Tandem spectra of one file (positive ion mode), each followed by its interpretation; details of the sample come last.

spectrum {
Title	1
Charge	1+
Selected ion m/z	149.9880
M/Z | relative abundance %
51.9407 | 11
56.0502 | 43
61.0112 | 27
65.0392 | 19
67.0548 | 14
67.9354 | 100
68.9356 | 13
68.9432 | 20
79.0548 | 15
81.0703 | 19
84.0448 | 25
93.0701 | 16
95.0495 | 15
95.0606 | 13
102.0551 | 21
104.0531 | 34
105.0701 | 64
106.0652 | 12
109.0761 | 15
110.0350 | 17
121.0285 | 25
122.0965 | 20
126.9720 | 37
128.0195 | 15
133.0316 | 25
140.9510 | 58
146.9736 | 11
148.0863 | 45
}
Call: Unassigned. Elutes at 5.7 min.

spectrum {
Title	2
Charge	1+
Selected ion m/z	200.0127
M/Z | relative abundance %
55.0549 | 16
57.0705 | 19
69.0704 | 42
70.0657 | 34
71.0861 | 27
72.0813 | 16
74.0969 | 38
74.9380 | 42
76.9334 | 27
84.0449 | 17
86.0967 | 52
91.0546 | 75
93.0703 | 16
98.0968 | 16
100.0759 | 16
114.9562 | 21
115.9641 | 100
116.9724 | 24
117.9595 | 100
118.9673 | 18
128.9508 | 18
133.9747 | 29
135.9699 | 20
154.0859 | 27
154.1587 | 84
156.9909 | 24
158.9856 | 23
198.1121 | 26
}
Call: Likely inorganic or metal-containing ion. A better scan would help confirm this. Elutes at 5.7 min.

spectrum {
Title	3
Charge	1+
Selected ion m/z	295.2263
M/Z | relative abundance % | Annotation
55.0550 | 36 | C4H7+
57.0706 | 58 | C4H9+
67.0548 | 74 | C5H7+
69.0704 | 42 | C5H9+
71.0861 | 54 | C5H11+
79.0548 | 31 | C6H7+
81.0703 | 81 | C6H9+
83.0859 | 37 | C6H11+
85.1016 | 22 | C6H13+
91.0545 | 20 | C7H7+
93.0703 | 48 | C7H9+
95.0859 | 80 | C7H11+
97.1015 | 24 | C7H13+ loss of C11H18O3
105.0701 | 28 | C8H9+ loss of C10H22O3
107.0859 | 28 | C8H11+ loss of C10H20O3
109.1013 | 38 | C8H13+ loss of C10H18O3
115.9641 | 100 | 
117.9596 | 36 | 
121.1013 | 22 | C9H13+ loss of C9H18O3
187.9380 | 22 | 
202.9403 | 21 | 
203.8815 | 35 | 
229.9564 | 27 | 
252.9718 | 20 | 
260.9666 | 35 | 
277.2158 | 57 | C18H29O2+ loss of H2O
278.9776 | 23 | 
283.9828 | 33 | 
}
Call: C18H31O3+; most likely C18H30O3 as [M+H]+. No structure assigned. Elutes at 5.7 min.

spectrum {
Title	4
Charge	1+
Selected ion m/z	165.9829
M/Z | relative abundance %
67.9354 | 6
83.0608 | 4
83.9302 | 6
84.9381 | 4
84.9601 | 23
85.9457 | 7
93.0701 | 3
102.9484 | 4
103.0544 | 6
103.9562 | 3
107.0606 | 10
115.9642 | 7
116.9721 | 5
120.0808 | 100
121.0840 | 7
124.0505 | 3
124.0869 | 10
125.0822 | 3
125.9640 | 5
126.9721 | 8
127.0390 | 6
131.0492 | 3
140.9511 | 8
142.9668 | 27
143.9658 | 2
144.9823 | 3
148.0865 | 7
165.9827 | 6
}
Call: No confident match or formula. Elutes at 5.7 min.

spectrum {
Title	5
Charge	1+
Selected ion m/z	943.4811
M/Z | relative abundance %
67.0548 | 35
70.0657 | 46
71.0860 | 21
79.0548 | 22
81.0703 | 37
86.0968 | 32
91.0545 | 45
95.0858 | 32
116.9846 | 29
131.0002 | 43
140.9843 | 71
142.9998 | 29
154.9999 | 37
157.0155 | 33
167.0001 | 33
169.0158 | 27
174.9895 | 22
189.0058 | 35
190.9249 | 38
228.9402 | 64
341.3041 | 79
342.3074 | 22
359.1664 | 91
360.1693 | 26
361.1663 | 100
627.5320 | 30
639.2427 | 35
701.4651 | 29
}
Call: Low-mass fragments fit 95.0858 C7H11+, 91.0545 C7H7+, 86.0968 C5H12N+, 81.0703 C6H9+, 79.0548 C6H7+, 71.0860 C5H11+, 70.0657 C4H8N+, 67.0548 C5H7+. Elutes at 5.7 min.

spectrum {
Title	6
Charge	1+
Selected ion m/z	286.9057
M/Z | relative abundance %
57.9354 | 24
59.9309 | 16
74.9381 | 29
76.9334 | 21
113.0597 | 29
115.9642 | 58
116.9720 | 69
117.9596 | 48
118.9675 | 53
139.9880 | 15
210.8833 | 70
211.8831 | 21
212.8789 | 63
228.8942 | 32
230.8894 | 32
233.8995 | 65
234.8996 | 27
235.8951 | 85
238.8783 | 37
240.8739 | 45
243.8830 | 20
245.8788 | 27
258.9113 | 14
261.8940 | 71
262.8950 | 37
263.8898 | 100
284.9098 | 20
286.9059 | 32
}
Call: Likely inorganic or metal-containing ion. Elutes at 5.8 min.

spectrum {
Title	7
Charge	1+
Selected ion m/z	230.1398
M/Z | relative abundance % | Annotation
66.0344 | 2 | C4H4N+ loss of C8H12N4
67.0548 | 3 | C5H7+ loss of C7H9N5
70.0657 | 2 | C4H8N+ loss of C8H8N4
81.0703 | 2 | C6H9+ loss of C6H7N5
82.0656 | 6 | C5H8N+ loss of C7H8N4
91.0547 | 2 | C7H7+ loss of C5H9N5
97.0287 | 1 | 
107.0605 | 8 | C6H7N2+ loss of C6H9N3
109.1013 | 2 | C8H13+ loss of C4H3N5
117.9600 | 1 | 
118.9496 | 3 | 
118.9676 | 2 | 
119.9571 | 1 | 
120.9650 | 3 | 
121.9727 | 2 | 
124.0869 | 21 | C6H10N3+ loss of C6H6N2
125.0905 | 1 | 
142.0861 | 1 | 
143.9805 | 1 | 
148.0867 | 5 | C8H10N3+ loss of C4H6N2
149.0815 | 5 | 
164.9666 | 1 | 
165.9624 | 3 | 
188.9783 | 2 | 
189.1135 | 3 | C10H13N4+ loss of C2H3N
206.9622 | 2 | 
228.2317 | 3 | 
230.1395 | 100 | precursor
}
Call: Ion formula probably C12H16N5+. Elutes at 5.8 min.

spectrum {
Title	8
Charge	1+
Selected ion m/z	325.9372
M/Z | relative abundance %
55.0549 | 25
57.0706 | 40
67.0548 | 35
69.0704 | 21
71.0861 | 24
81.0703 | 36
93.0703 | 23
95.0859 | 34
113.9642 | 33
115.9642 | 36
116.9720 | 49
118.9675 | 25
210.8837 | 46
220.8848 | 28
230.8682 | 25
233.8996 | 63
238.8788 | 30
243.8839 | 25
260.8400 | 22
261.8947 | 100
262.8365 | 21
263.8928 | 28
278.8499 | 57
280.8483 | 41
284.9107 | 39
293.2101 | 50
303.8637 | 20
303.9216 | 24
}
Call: Likely inorganic or metal-containing ion. Elutes at 5.8 min.

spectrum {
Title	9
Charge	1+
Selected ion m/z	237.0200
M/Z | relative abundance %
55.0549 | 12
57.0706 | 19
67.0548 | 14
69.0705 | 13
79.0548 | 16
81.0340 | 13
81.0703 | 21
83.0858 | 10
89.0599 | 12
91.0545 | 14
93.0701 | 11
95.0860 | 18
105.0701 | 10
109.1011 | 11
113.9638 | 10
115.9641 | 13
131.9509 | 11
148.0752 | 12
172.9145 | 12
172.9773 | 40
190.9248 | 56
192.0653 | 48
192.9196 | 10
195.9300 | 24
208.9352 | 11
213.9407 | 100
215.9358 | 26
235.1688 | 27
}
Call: Low-mass fragments fit 91.0545 C7H7+, 81.0340 C5H5O+, 57.0706 C4H9+, 55.0549 C4H7+. Elutes at 5.8 min.

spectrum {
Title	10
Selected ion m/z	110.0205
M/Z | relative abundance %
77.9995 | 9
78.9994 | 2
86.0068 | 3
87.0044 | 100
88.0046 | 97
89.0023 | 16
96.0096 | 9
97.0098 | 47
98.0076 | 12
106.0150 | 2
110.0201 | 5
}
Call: Probably not a sample metabolite as such: magnesium adduct ion, MgC2H4N3O+. A better scan would help confirm this. Elutes at 5.8 min.

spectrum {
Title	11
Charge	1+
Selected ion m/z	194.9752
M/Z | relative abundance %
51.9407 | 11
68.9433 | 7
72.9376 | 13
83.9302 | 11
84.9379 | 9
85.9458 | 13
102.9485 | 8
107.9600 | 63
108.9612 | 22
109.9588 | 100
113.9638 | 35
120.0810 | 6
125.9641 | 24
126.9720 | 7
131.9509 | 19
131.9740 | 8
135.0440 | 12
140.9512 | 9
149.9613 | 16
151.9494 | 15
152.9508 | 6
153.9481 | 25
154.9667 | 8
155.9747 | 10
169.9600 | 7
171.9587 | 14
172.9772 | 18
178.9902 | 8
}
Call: Likely inorganic or metal-containing ion. Elutes at 5.8 min.

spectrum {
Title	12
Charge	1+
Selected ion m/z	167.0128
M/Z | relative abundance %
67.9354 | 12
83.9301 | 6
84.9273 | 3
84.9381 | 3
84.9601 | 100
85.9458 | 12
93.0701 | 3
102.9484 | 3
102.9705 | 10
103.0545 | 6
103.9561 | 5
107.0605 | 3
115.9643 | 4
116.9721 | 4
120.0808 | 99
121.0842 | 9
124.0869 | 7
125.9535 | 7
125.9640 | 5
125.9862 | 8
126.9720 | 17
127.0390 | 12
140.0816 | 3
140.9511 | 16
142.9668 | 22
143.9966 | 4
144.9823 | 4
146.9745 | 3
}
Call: Likely inorganic or metal-containing ion. Elutes at 5.8 min.

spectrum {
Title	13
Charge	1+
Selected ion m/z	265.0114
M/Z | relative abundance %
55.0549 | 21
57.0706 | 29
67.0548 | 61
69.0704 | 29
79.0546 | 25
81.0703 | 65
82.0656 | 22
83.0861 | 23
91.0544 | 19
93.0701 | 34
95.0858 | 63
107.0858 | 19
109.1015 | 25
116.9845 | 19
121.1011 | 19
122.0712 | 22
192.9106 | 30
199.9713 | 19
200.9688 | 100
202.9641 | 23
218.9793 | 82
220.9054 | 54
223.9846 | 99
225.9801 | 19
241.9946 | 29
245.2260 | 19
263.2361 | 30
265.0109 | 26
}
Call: Low-mass fragments fit 82.0656 C5H8N+, 81.0703 C6H9+, 79.0546 C6H7+, 69.0704 C5H9+, 67.0548 C5H7+, 57.0706 C4H9+, 55.0549 C4H7+. Elutes at 5.8 min.

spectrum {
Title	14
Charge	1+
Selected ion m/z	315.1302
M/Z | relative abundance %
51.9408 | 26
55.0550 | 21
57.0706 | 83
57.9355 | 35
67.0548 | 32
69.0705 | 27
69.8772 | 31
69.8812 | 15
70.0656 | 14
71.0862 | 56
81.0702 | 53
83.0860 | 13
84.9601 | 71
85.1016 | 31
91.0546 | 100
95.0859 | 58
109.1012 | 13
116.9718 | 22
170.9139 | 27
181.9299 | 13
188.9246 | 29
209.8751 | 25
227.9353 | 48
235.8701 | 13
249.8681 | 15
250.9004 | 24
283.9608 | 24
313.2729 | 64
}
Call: Low-mass fragments fit 109.1012 C8H13+, 95.0859 C7H11+, 91.0546 C7H7+, 85.1016 C6H13+, 83.0860 C6H11+, 81.0702 C6H9+, 71.0862 C5H11+, 70.0656 C4H8N+, 69.0705 C5H9+, 67.0548 C5H7+, 57.0706 C4H9+, 55.0550 C4H7+. Elutes at 5.8 min.

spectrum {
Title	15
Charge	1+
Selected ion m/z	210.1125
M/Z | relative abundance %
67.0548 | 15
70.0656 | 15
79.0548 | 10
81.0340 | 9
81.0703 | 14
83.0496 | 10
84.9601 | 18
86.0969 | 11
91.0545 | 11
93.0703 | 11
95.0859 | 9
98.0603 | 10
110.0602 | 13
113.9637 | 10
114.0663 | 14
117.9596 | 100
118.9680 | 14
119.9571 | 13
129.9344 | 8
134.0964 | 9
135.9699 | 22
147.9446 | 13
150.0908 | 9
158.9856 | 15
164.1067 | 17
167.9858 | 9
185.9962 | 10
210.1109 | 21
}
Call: Ion formula probably C11H16NO3+. Much of the strong signal is not assigned to this ion. Elutes at 5.8 min.

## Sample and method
Species: Mus musculus
Mass spectrometer: Q Exactive Plus
Study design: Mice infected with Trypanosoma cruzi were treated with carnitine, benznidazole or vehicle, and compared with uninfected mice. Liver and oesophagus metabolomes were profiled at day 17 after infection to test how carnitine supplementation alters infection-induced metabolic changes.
Material: oesophagus
Method: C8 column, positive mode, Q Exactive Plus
Health: acute Chagas disease
Time: 17 days after infection
Strain: C3H/HeJ
Treatment: infected, benznidazole
Dataset: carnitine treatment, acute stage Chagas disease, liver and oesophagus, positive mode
